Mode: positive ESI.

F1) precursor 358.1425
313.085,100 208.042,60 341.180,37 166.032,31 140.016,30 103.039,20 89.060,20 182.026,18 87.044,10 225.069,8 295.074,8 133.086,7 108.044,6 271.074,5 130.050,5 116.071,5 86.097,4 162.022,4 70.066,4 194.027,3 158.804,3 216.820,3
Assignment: Ion C15H24N3O5S+, likely [M+NH4]+ of C15H20N2O5S; structure open. Likely class: Carboxylic acids and derivatives. Estimated probability 0.97. It comes off at 5.0 min.
Peaks:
  225.069 C10H13N2O2S+
  208.042 C10H10NO2S+
  166.032 C8H8NOS+
  140.016 C6H6NOS+
  133.086 C6H13O3+
  130.050 C5H8NO3+
  116.071 C5H10NO2+
  108.044 C6H6NO+
  103.039 C4H7O3+
  89.060 C4H9O2+
  87.044 C4H7O2+
  86.097 C5H12N+

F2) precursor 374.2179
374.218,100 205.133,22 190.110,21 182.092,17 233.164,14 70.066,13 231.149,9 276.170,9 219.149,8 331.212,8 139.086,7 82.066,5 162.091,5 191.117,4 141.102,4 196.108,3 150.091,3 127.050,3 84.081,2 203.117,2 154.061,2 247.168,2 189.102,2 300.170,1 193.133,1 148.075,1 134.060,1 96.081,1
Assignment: [M+H]+ of C19H27N5O3; best candidate, uncertain: COc1ccccc1N1CCN(CCCNc2cc(=O)[nH]c(=O)n2C)CC1. Likely class: Diazinanes. Estimated probability 0.51. It comes off at 5.0 min.
Possible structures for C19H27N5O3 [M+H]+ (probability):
  COc1ccccc1N1CCN(CCCNc2cc(=O)[nH]c(=O)n2C)CC1 (51%)
  something else (49%)
Peaks:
  374.218 precursor
  233.164 C14H21N2O+
  231.149 C14H19N2O+
  219.149 C13H19N2O+
  205.133 C12H17N2O+
  196.108 C9H14N3O2+
  193.133 C11H17N2O+
  191.117 C9H13N5+•
  190.110 C9H12N5+
  189.102 C11H13N2O+
  182.092 C8H12N3O2+
  162.091 C10H12NO+
  154.061 C6H8N3O2+
  150.091 C9H12NO+
  148.075 C9H10NO+
  141.102 C7H13N2O+
  139.086 C7H11N2O+
  134.060 C8H8NO+
  127.050 C5H7N2O2+
  96.081 C6H10N+
  84.081 C5H10N+
  82.066 C5H8N+
  70.066 C4H8N+

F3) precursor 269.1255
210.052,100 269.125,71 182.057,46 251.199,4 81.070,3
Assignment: Likely Hypaphorine, C[N+](C)(C)C(Cc1c[nH]c2ccccc12)C(=O)O (C14H18N2O2, [M+Na]+). Estimated probability 0.80. It comes off at 5.0 min.
Possible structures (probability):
  Hypaphorine, C[N+](C)(C)C(Cc1c[nH]c2ccccc12)C(=O)O as [M+Na]+ (80%)
  3-(1H-indol-3-yl)-2-(propylamino)propanoic acid, CCCNC(Cc1c[nH]c2ccccc12)C(=O)O as [M+Na]+ (7%)
  something else (13%)
Peaks:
  269.125 precursor
  210.052 C11H9NNaO2+ (C3H9N lost)
  182.057 C10H9NNaO+ (C4H9NO lost)

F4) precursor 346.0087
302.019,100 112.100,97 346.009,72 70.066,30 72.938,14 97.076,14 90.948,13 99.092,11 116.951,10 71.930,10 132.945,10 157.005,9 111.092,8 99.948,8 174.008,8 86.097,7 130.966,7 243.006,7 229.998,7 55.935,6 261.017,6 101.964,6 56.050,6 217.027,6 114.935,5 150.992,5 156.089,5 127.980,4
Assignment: Reads as iron adduct ion (FeC10H14N2O8+). Estimated probability 0.67. It comes off at 5.0 min.

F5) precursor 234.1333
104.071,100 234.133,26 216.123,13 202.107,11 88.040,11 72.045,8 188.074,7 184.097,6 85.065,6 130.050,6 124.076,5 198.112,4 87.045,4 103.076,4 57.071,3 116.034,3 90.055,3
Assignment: [M+H]+ of C10H19NO5; best candidate, uncertain: Methyl pantothenate, COC(=O)CCNC(=O)C(O)C(C)(C)CO. Likely class: Carboxylic acids and derivatives. Estimated probability 0.65. It comes off at 5.1 min.
Possible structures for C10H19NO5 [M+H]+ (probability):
  Methyl pantothenate, COC(=O)CCNC(=O)C(O)C(C)(C)CO (65%)
  something else (35%)
Peaks:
  234.133 precursor
  216.123 C10H18NO4+ (H2O lost)
  202.107 C9H16NO4+ (CH4O lost)
  198.112 C10H16NO3+ (2 H2O lost)
  184.097 C9H14NO3+ (CH6O2 lost)
  130.050 C5H8NO3+
  124.076 C7H10NO+
  104.071 C4H10NO2+
  88.040 C3H6NO2+
  87.045 C4H7O2+
  85.065 C5H9O+
  72.045 C3H6NO+

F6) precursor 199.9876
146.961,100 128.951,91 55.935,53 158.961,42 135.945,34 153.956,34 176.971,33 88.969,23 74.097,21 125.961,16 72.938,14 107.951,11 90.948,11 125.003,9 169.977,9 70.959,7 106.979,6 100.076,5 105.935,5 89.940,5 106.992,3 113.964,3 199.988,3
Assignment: Reads as inorganic or metal-containing ion. Estimated probability 0.80. It comes off at 5.1 min.

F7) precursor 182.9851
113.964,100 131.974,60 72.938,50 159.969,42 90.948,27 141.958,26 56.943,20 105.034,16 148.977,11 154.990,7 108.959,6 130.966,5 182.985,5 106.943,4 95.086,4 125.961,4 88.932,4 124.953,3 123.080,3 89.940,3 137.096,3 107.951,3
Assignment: Reads as inorganic or metal-containing ion. Estimated probability 0.80. It comes off at 5.1 min.

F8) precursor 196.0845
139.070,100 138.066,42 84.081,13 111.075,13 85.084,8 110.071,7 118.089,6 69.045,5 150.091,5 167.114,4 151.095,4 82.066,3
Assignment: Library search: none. Formula: undetermined. By mass alone: 138.066 C6H8N3O+, 110.071 C5H8N3+, 84.081 C5H10N+. It comes off at 5.1 min.

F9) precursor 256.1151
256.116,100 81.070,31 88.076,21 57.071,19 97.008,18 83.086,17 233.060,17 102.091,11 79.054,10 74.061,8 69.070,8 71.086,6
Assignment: Tentative composition C10H19NNaO5+. This ion alone may not settle the call. Estimated probability 0.84. It comes off at 5.1 min.
Peaks:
  256.116 precursor
  102.091 C5H12NO+
  88.076 C4H10NO+
  83.086 C6H11+
  81.070 C6H9+
  79.054 C6H7+
  74.061 C3H8NO+
  71.086 C5H11+
  69.070 C5H9+
  57.071 C4H9+

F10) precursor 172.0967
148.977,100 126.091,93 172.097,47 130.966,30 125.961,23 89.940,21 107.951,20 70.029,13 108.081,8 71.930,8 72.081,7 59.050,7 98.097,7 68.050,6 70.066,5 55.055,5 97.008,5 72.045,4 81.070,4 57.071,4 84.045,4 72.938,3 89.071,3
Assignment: The ion is C8H14NO3+. Some main peaks are unassigned, so the spectrum may be mixed. It comes off at 5.1 min.

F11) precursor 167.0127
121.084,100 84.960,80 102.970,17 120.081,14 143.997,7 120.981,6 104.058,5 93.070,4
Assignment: Reads as inorganic or metal-containing ion. This scan alone may not settle the call. Estimated probability 0.78. It comes off at 5.1 min.

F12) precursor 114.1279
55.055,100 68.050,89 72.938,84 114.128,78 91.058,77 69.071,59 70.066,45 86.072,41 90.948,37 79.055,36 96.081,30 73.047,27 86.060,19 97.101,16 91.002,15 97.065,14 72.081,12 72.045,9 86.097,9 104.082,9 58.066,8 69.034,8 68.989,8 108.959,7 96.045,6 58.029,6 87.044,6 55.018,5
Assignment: Tentative composition C7H16N+. It comes off at 5.1 min.

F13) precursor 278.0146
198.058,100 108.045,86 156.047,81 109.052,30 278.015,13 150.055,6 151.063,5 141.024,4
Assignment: [M+H]+ of C9H11NO5S2; best candidate, uncertain: 3-(methylthio)acetaminophen sulfate, CSc1cc(NC(C)=O)ccc1OS(=O)(=O)O. Likely class: Organic sulfuric acids and derivatives. Estimated probability 0.58. It comes off at 5.1 min.
Possible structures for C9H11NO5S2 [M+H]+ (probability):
  3-(methylthio)acetaminophen sulfate, CSc1cc(NC(C)=O)ccc1OS(=O)(=O)O (58%)
  something else (42%)
Peaks:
  278.015 precursor
  198.058 C9H12NO2S+ (SO3 lost)
  156.047 C7H10NOS+
  150.055 C8H8NO2+
  109.052 C6H7NO+•
  108.045 C6H6NO+

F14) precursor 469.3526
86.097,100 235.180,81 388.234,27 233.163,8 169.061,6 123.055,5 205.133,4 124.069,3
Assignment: Tentative composition C28H45N4O2+. This ion alone may not settle the call. It comes off at 5.1 min.

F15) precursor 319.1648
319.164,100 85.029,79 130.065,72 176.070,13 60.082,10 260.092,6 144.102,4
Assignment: [M+H]+ of C17H22N2O4; best candidate, uncertain: C[N+](C)(C)CC(CC(=O)[O-])OC(=O)Cc1c[nH]c2ccccc12. Likely class: Indoles and derivatives. Estimated probability 0.62. It comes off at 5.2 min.
Possible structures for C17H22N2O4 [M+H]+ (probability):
  C[N+](C)(C)CC(CC(=O)[O-])OC(=O)Cc1c[nH]c2ccccc12 (62%)
  something else (38%)
Peaks:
  319.164 precursor
  260.092 C14H14NO4+ (C3H9N lost)
  176.070 C10H10NO2+
  144.102 C7H14NO2+
  130.065 C9H8N+
  85.029 C4H5O2+
  60.082 C3H10N+

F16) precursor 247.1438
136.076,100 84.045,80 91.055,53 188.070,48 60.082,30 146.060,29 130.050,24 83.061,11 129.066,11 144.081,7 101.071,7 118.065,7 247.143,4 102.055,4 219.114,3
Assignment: Likely Hypaphorine, C[N+](C)(C)C(Cc1c[nH]c2ccccc12)C(=O)O (C14H19N2O2, [M]+). Likely class: Carboxylic acids and derivatives. Estimated probability 0.84. It comes off at 5.2 min.
Possible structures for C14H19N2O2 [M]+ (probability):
  Hypaphorine, C[N+](C)(C)C(Cc1c[nH]c2ccccc12)C(=O)O (84%)
  something else (16%)
Peaks:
  247.143 precursor
  188.070 C11H10NO2+ from *C(Cc1c[nH]c2ccccc12)C(=O)O
  146.060 C9H8NO+
  144.081 C10H10N+
  136.076 C8H10NO+
  129.066 C5H9N2O2+
  118.065 C8H8N+ from *c1c[nH]c2ccccc12
  101.071 C4H9N2O+
  91.055 C7H7+
  84.045 C4H6NO+
  83.061 C4H7N2+
  60.082 C3H10N+ protonated trimethylamine

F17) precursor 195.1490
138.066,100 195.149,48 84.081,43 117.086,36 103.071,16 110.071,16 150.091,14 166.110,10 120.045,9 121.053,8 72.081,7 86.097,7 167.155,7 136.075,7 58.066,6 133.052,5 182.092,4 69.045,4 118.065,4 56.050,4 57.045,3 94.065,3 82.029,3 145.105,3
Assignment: The ion is C11H19N2O+. This scan alone may not settle the call. It comes off at 5.2 min.

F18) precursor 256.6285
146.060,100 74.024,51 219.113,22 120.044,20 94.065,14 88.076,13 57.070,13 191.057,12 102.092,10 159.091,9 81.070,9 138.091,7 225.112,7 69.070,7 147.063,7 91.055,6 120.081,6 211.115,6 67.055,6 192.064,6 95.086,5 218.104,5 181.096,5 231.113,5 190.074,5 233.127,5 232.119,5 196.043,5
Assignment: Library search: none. Formula: undetermined. It comes off at 5.2 min.

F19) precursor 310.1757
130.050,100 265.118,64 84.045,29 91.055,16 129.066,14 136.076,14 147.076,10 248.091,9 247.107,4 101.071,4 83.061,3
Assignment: Ion C15H24N3O4+, likely [M+NH4]+ of C15H20N2O4; structure open. Likely class: Carboxylic acids and derivatives. Estimated probability 0.81. It comes off at 5.2 min.
Possible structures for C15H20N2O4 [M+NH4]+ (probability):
  Phenyl-butyryl-glutamine, NC(=O)CCC(NC(=O)CCCc1ccccc1)C(=O)O (14%)
  something else (86%)
Peaks:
  147.076 C5H11N2O3+
  136.076 C8H10NO+
  130.050 C5H8NO3+
  129.066 C5H9N2O2+
  91.055 C7H7+
  84.045 C4H6NO+

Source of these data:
Species: Homo sapiens
Study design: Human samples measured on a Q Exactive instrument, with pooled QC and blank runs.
Method: Q Exactive
Study: data grenoble-08-06-2020-blabla
Keywords: chu
